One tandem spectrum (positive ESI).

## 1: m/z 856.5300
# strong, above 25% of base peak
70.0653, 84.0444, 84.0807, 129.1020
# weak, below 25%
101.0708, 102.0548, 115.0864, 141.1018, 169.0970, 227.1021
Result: Fragments with one fitting formula: 169.0970 C8H13N2O2+, 141.1018 C7H13N2O+, 129.1020 C6H13N2O+, 115.0864 C5H11N2O+, 102.0548 C4H8NO2+, 101.0708 C4H9N2O+, 84.0807 C5H10N+, 84.0444 C4H6NO+, 70.0653 C4H8N+. Commonly read as 84.0807 (lysine or pipecolate immonium), 84.0444 (glutamate or glutamine fragment), 70.0653 (proline immonium), though other structures fit. Retention time: 3.0 min.

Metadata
Sample origin: Mus musculus
Instrument: Q Exactive
Study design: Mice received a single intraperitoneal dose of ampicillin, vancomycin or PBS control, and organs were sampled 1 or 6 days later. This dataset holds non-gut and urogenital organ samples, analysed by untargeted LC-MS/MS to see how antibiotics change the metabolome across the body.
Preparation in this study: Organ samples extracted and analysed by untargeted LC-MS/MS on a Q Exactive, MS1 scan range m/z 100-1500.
Sample: material: brain; sex: female
Project: ABX 3D Mouse Plates 22-28
MassIVE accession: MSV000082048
